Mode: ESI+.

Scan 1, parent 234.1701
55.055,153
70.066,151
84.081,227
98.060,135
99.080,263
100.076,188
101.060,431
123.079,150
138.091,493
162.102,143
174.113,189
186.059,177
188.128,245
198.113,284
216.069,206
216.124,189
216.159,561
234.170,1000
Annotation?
Ion formula probably C11H24NO4+. (p = 0.80). RT = 26 s.
Peaks:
  55.055 C4H7+
  70.066 C4H8N+
  84.081 C5H10N+
  98.060 C5H8NO+
  99.080 C6H11O+
  100.076 C5H10NO+
  101.060 C5H9O2+
  138.091 C8H12NO+
  174.113 C8H16NO3+
  188.128 C9H18NO3+
  216.159 C11H22NO3+
  234.170 C11H24NO4+ (precursor)

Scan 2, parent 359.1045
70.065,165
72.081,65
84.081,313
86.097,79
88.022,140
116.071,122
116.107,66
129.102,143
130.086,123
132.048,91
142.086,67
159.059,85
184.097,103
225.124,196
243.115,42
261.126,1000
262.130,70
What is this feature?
[M+H]+ of C11H23N2O7PS, probably Phosphopantetheine, CC(C)(COP(=O)(O)O)C(O)C(=O)NCCC(=O)NCCS. (p = 0.71). RT = 32 s.
Peaks:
  70.065 C4H8N+
  72.081 C4H10N+
  84.081 C5H10N+
  86.097 C5H12N+
  88.022 C3H6NS+
  116.071 C5H10NO2+
  116.107 C6H14NO+
  129.102 C6H13N2O+
  130.086 C6H12NO2+
  132.048 C5H10NOS+ from *CCC(=O)NCCS
  142.086 C7H12NO2+
  159.059 C6H11N2OS+
  184.097 C9H14NO3+
  261.126 C11H21N2O3S+ from *CC(C)(C)C(O)C(=O)NCCC(=O)NCCS
Candidates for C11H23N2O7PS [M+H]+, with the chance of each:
  Phosphopantetheine, CC(C)(COP(=O)(O)O)C(O)C(=O)NCCC(=O)NCCS (0.71)
  4'-Phosphopantetheine, CC(C)(COO[PH](=O)O)C(O)C(=O)NCCC(=O)NCCS (0.07)
  CC(C)(CO)C(OP(=O)(O)O)C(=O)NCCC(=O)NCCS (0.03)
  other (0.19)

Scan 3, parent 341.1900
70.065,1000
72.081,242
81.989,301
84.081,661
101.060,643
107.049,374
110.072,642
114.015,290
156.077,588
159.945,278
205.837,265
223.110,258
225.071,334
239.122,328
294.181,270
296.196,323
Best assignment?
Small ions: 107.049 C7H7O+, 101.060 C5H9O2+, 84.081 C5H10N+, 72.081 C4H10N+, 70.065 C4H8N+. Possible markers: 84.081 (lysine or pipecolate immonium), 70.065 (proline immonium). RT = 45 s

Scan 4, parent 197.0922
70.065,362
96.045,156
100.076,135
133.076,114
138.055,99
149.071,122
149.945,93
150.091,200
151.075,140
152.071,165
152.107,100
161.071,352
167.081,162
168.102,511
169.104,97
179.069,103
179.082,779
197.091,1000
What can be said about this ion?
Ion formula probably C9H13N2O3+. (p = 0.88). RT = 45 s.
Peaks:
  70.065 C4H8N+
  96.045 C5H6NO+
  100.076 C5H10NO+
  133.076 C8H9N2+
  138.055 C7H8NO2+
  149.071 C8H9N2O+
  152.071 C8H10NO2+
  161.071 C9H9N2O+
  167.081 C8H11N2O2+
  179.082 C9H11N2O2+
  197.091 C9H13N2O3+ (precursor)

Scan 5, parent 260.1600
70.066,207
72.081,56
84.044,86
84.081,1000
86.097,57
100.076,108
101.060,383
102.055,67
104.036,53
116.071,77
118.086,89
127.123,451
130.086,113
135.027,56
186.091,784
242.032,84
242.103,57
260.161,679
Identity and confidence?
Ion formula probably C11H22N3O4+. (p = 0.51). RT = 46 s.
Peaks:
  70.066 C4H8N+
  72.081 C4H10N+
  84.044 C4H6NO+
  84.081 C5H10N+
  86.097 C5H12N+
  100.076 C5H10NO+
  101.060 C5H9O2+
  102.055 C4H8NO2+
  116.071 C5H10NO2+
  118.086 C5H12NO2+
  127.123 C7H15N2+
  130.086 C6H12NO2+
  260.161 C11H22N3O4+ (precursor)

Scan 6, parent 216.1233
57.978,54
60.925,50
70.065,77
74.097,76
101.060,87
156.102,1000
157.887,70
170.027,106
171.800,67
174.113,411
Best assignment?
C10H18NO4+; most likely C10H17NO4 as [M+H]+. No structure assigned. (p = 0.81). RT = 62 s.
Peaks:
  70.065 C4H8N+
  74.097 C4H12N+
  101.060 C5H9O2+
  156.102 C8H14NO2+
  174.113 C8H16NO3+

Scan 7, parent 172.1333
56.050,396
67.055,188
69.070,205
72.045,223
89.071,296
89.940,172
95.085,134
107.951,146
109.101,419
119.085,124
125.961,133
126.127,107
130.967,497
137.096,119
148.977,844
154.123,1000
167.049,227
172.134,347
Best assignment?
[M+H]+ of C9H17NO2; best candidate, uncertain: gabapentin, NCC1(CC(=O)O)CCCCC1. (p = 0.56). RT = 65 s.
Peaks:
  56.050 C3H6N+
  67.055 C5H7+
  69.070 C5H9+
  72.045 C3H6NO+
  95.085 C7H11+
  109.101 C8H13+
  119.085 C9H11+
  126.127 C8H16N+
  137.096 C9H13O+
  154.123 C9H16NO+
  172.134 C9H18NO2+ (precursor)
Candidates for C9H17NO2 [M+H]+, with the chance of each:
  gabapentin, NCC1(CC(=O)O)CCCCC1 (0.56)
  other (0.44)

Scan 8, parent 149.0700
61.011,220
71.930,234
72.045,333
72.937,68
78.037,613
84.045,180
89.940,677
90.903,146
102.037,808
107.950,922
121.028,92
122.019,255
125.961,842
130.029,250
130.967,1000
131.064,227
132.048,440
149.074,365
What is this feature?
Small ions: 84.045 C4H6NO+, 72.045 C3H6NO+. Possible markers: 84.045 (glutamate or glutamine fragment). RT = 85 s

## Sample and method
Organism or sample type: Mus musculus
Acquired on: Q Exactive
Study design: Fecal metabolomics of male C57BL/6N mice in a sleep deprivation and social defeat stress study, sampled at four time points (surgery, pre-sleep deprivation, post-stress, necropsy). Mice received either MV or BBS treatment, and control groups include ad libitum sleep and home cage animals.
Preparation in this study: Stool extracted with methanol-water (1:1); LC-MS/MS on Q Exactive, C18 reverse phase column, positive mode, sulfa drug internal standards.
Material: stool
Latitude and longitude as deposited: 42.06 N, 87.67 W
Extract: methanol-water (1:1)
Strain: C57BL/6N
Treatment: BBS (control)
Sleep: ad libitum
Time: surgery
Method: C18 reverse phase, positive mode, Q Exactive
Dataset: ONR Primary - Stool
Repository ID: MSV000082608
